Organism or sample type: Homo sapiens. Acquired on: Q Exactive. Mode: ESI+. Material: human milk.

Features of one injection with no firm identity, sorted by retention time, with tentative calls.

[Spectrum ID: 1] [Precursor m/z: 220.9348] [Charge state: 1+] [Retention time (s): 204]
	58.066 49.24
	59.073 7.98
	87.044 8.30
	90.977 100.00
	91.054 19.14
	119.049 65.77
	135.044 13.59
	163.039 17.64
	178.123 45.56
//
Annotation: No annotation.

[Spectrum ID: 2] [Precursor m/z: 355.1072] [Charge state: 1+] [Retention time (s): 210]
	72.045 11.19 = C3H6NO+
	75.053 6.49
	90.977 56.93
	156.012 7.77 = C6H6NO2S+
	168.214 6.77
	186.066 10.99 = C10H8N3O+
	200.082 9.25 = C11H10N3O+
	202.070 6.96
	220.935 40.55
	243.089 12.11
	244.096 24.85 = C12H12N4O2+•
	257.104 15.77 = C13H13N4O2+ loss of CH6O3S
	259.119 100.00 = C13H15N4O2+ loss of CH4O3S
	288.922 11.93
	305.070 99.61 = C13H13N4O3S+ loss of CH6O2
	306.074 18.79
	317.901 6.83
	323.082 10.61 = C13H15N4O4S+ loss of CH4O
	333.971 8.14
//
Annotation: Ion C14H19N4O5S+, likely [M+H]+ of C14H18N4O5S; structure open. A better scan would help confirm this. (p = 0.90)

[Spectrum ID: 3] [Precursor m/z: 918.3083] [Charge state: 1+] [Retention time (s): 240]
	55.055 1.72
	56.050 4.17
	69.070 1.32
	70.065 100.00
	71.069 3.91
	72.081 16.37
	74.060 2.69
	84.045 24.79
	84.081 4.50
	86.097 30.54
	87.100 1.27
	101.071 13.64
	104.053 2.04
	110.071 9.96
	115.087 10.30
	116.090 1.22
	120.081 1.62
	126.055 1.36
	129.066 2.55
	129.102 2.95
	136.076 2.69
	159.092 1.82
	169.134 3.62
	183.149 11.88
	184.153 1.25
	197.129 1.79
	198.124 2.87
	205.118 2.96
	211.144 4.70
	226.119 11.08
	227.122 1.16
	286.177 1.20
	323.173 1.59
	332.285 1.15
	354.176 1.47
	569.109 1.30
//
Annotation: Small ions: 115.087 C5H11N2O+, 110.071 C5H8N3+, 101.071 C4H9N2O+, 86.097 C5H12N+, 84.045 C4H6NO+, 72.081 C4H10N+, 70.065 C4H8N+. Commonly read as 86.097 (leucine or isoleucine immonium), 84.045 (glutamate or glutamine fragment), 70.065 (proline immonium), though other structures fit.

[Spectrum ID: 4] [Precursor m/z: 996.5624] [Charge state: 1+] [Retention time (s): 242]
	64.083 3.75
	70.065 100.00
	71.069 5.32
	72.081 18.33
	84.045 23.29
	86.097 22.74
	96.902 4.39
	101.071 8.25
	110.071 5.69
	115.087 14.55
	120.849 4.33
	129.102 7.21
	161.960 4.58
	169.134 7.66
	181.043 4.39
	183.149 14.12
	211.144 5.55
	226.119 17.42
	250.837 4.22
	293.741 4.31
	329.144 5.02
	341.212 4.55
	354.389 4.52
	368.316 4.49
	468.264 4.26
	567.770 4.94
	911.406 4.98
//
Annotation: Small ions: 169.134 C9H17N2O+, 129.102 C6H13N2O+, 115.087 C5H11N2O+, 110.071 C5H8N3+, 101.071 C4H9N2O+, 86.097 C5H12N+, 84.045 C4H6NO+, 72.081 C4H10N+, 70.065 C4H8N+. Commonly read as 86.097 (leucine or isoleucine immonium), 84.045 (glutamate or glutamine fragment), 70.065 (proline immonium), though other structures fit.

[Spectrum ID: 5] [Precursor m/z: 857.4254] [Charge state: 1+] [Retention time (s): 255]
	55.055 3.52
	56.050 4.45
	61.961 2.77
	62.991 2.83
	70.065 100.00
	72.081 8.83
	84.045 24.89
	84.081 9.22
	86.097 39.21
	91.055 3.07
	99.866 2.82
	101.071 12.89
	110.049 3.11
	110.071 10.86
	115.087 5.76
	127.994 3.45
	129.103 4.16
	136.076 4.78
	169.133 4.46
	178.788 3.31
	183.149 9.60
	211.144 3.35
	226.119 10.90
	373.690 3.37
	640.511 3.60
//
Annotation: Small ions: 115.087 C5H11N2O+, 110.071 C5H8N3+, 101.071 C4H9N2O+, 86.097 C5H12N+, 84.081 C5H10N+, 84.045 C4H6NO+, 72.081 C4H10N+, 70.065 C4H8N+. Commonly read as 86.097 (leucine or isoleucine immonium), 84.045 (glutamate or glutamine fragment), 70.065 (proline immonium), though other structures fit.

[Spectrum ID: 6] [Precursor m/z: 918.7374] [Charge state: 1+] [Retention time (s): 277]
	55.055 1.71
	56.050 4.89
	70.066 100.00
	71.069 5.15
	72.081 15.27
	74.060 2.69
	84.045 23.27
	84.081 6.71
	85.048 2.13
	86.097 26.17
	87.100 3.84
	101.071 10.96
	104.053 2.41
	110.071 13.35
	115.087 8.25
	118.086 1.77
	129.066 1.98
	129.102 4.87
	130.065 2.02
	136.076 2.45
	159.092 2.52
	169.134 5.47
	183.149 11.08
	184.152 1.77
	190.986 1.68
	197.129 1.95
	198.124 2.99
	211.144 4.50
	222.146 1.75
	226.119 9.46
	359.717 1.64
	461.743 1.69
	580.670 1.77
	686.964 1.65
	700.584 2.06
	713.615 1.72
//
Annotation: Small ions: 169.134 C9H17N2O+, 115.087 C5H11N2O+, 110.071 C5H8N3+, 101.071 C4H9N2O+, 86.097 C5H12N+, 84.081 C5H10N+, 84.045 C4H6NO+, 72.081 C4H10N+, 70.066 C4H8N+. Commonly read as 86.097 (leucine or isoleucine immonium), 84.045 (glutamate or glutamine fragment), 70.066 (proline immonium), though other structures fit.

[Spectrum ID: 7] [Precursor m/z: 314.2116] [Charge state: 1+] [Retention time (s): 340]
	57.070 4.02 = C4H9+
	64.978 3.06
	67.055 6.15 = C5H7+
	69.070 4.47 = C5H9+
	71.086 2.61
	79.054 4.10 = C6H7+
	81.070 5.64 = C6H9+
	83.086 4.12 = C6H11+
	84.960 3.35
	88.927 2.41
	91.054 5.94 = C7H7+
	93.070 4.02 = C7H9+
	95.086 10.06 = C7H11+
	97.101 3.16
	109.101 9.27 = C8H13+
	114.093 2.36
	119.086 100.00 = C9H11+
	120.089 8.76
	121.101 2.55
	131.086 3.25
	135.117 5.01 = C10H15+
	147.117 4.51 = C11H15+
	249.164 3.07
	258.939 2.89
	261.222 3.62
	279.232 12.35
//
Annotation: Ion C20H28NO2+, likely [M+NH4]+ of C20H24O2; structure open. Likely class: Benzene and substituted derivatives. (p = 0.74)

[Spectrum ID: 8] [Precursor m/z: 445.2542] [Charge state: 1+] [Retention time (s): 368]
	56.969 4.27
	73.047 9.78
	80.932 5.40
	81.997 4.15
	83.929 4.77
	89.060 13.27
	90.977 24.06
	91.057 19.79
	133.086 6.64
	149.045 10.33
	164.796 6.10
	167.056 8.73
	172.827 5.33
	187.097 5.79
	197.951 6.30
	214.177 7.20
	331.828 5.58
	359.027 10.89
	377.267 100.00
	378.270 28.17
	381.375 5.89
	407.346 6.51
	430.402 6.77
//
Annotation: Small ions: 149.045 C5H9O5+, 133.086 C6H13O3+, 89.060 C4H9O2+.

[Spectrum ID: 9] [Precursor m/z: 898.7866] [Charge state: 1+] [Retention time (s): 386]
	55.055 20.30 = C4H7+
	57.070 19.26 = C4H9+
	67.055 55.52 = C5H7+
	69.070 32.59 = C5H9+
	79.054 23.83 = C6H7+
	81.070 100.00 = C6H9+
	83.086 29.27 = C6H11+
	91.054 12.68 = C7H7+
	93.070 45.34 = C7H9+
	95.086 80.08 = C7H11+
	97.065 7.90 = C6H9O+
	97.101 15.75 = C7H13+
	99.125 7.53
	101.934 7.70
	107.086 28.59 = C8H11+
	109.101 48.10 = C8H13+
	119.086 11.79 = C9H11+
	121.101 42.19 = C9H13+
	123.117 18.41 = C9H15+
	133.101 9.69 = C10H13+
	135.117 25.39 = C10H15+
	149.132 8.33 = C11H17+
	161.133 10.53 = C12H17+
	163.148 14.39 = C12H19+
	226.967 8.46
	251.288 7.81
	263.237 12.83 = C18H31O+
	398.337 8.94
	404.006 8.30
	450.929 8.76
	500.995 8.52
	622.788 8.53
	726.340 10.68
	732.185 8.38
	870.408 8.87
	892.358 9.39
//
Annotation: Ion C57H104NO6+, likely [M+NH4]+ of C57H100O6; structure open. Likely class: Glycerolipids. (p = 0.89)

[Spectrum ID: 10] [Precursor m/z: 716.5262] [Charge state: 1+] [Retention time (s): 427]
	57.070 8.29 = C4H9+
	67.055 7.32 = C5H7+
	69.070 1.98
	71.086 7.05 = C5H11+
	79.055 3.74
	81.070 14.71 = C6H9+
	81.072 2.41
	83.086 6.27 = C6H11+
	85.101 2.69
	86.033 1.94
	86.097 9.53 = C5H12N+
	95.086 13.45 = C7H11+
	97.101 2.13
	109.101 6.23 = C8H13+
	125.000 2.69
	135.117 2.84
	184.074 100.00 = C5H15NO4P+
	252.954 2.36
	396.338 2.43
	575.503 4.38 = C37H67O4+
	608.923 2.19
	628.210 2.50
//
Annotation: Likely the lipid PE 34:2 (C39H74NO8P, [M+H]+). (p = 0.88)

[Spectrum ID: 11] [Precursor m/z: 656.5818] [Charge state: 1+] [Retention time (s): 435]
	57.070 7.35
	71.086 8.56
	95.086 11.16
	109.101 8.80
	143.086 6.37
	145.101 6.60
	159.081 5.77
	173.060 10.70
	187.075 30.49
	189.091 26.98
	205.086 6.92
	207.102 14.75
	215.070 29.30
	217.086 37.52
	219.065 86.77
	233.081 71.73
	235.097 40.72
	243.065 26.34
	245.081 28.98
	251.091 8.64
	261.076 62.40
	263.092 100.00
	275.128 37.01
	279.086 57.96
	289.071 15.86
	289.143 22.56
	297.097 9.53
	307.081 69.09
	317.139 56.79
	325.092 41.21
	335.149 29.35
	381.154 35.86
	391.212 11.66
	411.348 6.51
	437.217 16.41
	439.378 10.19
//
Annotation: Composition C39H78NO6+; not identified further.

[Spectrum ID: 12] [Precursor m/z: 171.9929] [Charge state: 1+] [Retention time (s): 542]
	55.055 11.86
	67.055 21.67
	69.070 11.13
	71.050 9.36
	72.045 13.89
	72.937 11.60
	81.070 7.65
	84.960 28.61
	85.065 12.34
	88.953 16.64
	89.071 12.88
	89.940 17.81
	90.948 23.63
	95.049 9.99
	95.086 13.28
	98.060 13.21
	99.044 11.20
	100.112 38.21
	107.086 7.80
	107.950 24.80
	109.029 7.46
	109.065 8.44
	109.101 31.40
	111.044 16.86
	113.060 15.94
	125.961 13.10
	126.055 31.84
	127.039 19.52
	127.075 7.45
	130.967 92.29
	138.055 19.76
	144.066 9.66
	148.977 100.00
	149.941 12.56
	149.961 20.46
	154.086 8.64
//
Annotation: Likely iron adduct ion: FeC4H8N2O2+. (p = 0.85)
